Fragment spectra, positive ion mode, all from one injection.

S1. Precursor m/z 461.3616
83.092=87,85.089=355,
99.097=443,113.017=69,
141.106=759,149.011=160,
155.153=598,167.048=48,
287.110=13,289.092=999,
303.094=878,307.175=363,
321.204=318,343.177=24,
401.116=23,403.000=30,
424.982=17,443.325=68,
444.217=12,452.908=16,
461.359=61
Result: Composition C29H49O4+; not identified further. A better scan would help confirm this. Some main peaks are unassigned, so the spectrum may be mixed. Retention time: 21.4 min.

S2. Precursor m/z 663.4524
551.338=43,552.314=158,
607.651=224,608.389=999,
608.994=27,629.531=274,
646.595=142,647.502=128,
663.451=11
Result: Composition C42H64O4P+; not identified further. A better scan would help confirm this. Some main peaks are unassigned, so the spectrum may be mixed. Retention time: 21.4 min.

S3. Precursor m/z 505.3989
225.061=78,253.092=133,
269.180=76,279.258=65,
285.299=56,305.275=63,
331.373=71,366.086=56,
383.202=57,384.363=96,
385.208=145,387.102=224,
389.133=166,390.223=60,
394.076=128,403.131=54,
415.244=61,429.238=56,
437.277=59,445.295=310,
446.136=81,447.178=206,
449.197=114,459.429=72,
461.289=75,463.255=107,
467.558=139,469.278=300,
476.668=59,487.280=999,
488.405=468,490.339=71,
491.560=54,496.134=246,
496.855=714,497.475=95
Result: Tentative composition C30H53N2O4+. A better scan would help confirm this. Some main peaks are unassigned, so the spectrum may be mixed. Retention time: 21.6 min.

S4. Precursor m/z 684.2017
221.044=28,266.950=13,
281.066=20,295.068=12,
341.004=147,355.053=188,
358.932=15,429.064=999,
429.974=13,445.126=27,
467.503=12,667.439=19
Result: Reads as siloxane background ion. A better scan would help confirm this. Retention time: 21.8 min.

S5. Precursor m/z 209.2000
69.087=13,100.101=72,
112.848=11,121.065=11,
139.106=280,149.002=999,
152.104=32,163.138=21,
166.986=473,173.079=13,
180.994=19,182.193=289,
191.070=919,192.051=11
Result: Composition C13H25N2+; not identified further. A better scan would help confirm this. Some main peaks are unassigned, so the spectrum may be mixed. Retention time: 21.8 min.

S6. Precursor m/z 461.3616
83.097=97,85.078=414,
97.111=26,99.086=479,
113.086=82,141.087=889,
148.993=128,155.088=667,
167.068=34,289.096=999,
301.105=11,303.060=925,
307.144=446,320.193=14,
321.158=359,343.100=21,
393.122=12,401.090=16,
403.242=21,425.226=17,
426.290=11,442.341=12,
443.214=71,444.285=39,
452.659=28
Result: Tentative composition C29H49O4+. A better scan would help confirm this. Some main peaks are unassigned, so the spectrum may be mixed. Retention time: 22.0 min.

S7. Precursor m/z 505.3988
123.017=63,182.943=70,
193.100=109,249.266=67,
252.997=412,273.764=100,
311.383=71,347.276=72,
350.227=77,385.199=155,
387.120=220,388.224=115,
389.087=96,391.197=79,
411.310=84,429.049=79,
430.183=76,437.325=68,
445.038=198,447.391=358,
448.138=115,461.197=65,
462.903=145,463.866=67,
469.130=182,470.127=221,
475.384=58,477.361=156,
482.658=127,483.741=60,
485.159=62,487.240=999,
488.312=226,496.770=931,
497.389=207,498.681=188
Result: Tentative composition C30H53N2O4+. A better scan would help confirm this. Retention time: 22.6 min.

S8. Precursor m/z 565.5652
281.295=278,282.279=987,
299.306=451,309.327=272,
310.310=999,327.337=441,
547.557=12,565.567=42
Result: [M+H]+ of C36H72N2O2; probably N-[2-(hexadecanoylamino)ethyl]octadecanamide, CCCCCCCCCCCCCCCCCC(=O)NCCNC(=O)CCCCCCCCCCCCCCC or a near isomer. Class: Fatty Acyls. Retention time: 22.8 min.
Structure candidates for C36H72N2O2 [M+H]+, most likely first: 73% N-[2-(hexadecanoylamino)ethyl]octadecanamide, CCCCCCCCCCCCCCCCCC(=O)NCCNC(=O)CCCCCCCCCCCCCCC | 27% none of these
Peak formulas, by exact mass: 281.295 C18H37N2+ | 282.279 C18H36NO+ | 299.306 C18H39N2O+ | 309.327 C20H41N2+ | 310.310 C20H40NO+ | 327.337 C20H43N2O+ | 565.567 C36H73N2O2+ (precursor)

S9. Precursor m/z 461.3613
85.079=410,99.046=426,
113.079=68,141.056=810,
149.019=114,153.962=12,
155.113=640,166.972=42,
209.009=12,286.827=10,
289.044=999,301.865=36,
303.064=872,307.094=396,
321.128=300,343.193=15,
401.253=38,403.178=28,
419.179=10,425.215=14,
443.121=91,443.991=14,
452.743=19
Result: Tentative composition C29H49O4+. A better scan would help confirm this. Some main peaks are unassigned, so the spectrum may be mixed. Retention time: 23.2 min.

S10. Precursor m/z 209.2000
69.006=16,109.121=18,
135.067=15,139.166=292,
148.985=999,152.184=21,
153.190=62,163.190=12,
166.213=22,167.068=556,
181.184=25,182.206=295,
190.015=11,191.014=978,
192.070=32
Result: Composition C13H25N2+; not identified further. A better scan would help confirm this. Some main peaks are unassigned, so the spectrum may be mixed. Retention time: 23.4 min.

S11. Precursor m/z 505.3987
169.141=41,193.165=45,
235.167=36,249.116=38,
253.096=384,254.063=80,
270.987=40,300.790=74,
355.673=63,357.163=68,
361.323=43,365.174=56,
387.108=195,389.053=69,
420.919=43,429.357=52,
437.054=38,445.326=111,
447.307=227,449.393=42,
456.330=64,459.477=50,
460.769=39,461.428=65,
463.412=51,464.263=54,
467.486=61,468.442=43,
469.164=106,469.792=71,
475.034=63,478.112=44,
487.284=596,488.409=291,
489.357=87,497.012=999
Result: Tentative composition C30H53N2O4+. A better scan would help confirm this. Retention time: 23.5 min.

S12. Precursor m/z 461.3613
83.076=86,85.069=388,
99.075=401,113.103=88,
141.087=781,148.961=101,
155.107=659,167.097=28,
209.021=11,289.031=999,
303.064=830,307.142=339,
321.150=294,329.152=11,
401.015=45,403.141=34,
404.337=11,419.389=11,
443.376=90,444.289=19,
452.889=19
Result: Composition C29H49O4+; not identified further. A better scan would help confirm this. Some main peaks are unassigned, so the spectrum may be mixed. Retention time: 23.6 min.

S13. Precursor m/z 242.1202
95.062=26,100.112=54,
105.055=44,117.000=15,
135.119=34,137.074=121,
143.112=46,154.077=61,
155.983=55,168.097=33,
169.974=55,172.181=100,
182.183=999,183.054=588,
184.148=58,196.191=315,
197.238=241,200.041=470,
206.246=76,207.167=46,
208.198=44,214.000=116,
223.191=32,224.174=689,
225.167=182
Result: Low-mass fragments fit 100.112 C6H14N+. Formula: undetermined. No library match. Retention time: 23.9 min.

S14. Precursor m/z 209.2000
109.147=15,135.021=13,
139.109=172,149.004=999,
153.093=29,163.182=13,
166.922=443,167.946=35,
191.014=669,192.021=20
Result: Composition C13H25N2+; not identified further. A better scan would help confirm this. Some main peaks are unassigned, so the spectrum may be mixed. Retention time: 24.2 min.

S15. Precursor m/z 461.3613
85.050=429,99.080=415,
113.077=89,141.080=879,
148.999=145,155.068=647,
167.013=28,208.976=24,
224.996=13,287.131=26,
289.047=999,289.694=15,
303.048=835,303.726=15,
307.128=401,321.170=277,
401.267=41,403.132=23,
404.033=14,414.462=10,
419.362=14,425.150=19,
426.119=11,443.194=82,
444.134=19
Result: Composition C29H49O4+; not identified further. A better scan would help confirm this. Some main peaks are unassigned, so the spectrum may be mixed. Retention time: 24.3 min.

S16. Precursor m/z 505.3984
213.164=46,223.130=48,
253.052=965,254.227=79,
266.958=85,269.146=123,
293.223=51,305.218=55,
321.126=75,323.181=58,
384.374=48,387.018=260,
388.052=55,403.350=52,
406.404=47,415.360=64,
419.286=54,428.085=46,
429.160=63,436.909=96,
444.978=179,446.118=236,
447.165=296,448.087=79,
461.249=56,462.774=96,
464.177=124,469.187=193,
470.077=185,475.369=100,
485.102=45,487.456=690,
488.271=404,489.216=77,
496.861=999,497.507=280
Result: Tentative composition C30H53N2O4+. A better scan would help confirm this. Retention time: 24.4 min.

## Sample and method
Mass spectrometer: LTQ Velos ETD
Run type: blank
Method: lipidomics LC-MS/MS positive mode
Study: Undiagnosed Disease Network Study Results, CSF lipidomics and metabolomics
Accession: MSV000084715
